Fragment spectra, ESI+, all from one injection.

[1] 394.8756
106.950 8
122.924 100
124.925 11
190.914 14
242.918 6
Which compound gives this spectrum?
Likely inorganic or metal-containing ion. Estimated probability 0.80. RT = 1.3 min

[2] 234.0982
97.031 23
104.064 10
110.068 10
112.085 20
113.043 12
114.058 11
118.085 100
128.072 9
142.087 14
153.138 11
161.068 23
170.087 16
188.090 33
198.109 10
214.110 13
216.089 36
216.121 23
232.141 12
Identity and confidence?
Mass differences fit H2O to 216.089. Formula candidates: C9H16NO6+ 0.82. Top candidate: [M+H]+ of C9H15NO6. If C9H16NO6+: fragment formulas: 216.089 C9H14NO5+, 188.090 C8H14NO4+, 142.087 C7H12NO2+, 128.072 C6H10NO2+, 118.085 C5H12NO2+. RT = 1.6 min

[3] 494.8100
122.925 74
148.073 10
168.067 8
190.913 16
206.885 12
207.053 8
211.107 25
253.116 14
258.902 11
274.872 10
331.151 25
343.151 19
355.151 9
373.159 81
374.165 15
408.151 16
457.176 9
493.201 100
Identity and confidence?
Likely inorganic or metal-containing ion. A better scan would help confirm this. Estimated probability 0.62. RT = 1.4 min

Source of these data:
Species named by the depositors: Colostethus panamansis
Instrument: maXis
Study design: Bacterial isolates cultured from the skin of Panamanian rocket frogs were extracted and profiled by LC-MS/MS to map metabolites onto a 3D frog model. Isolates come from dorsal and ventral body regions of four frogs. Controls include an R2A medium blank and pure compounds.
Medium: R2A broth
Extract: ethyl acetate
Setting: dorsal skin
Title: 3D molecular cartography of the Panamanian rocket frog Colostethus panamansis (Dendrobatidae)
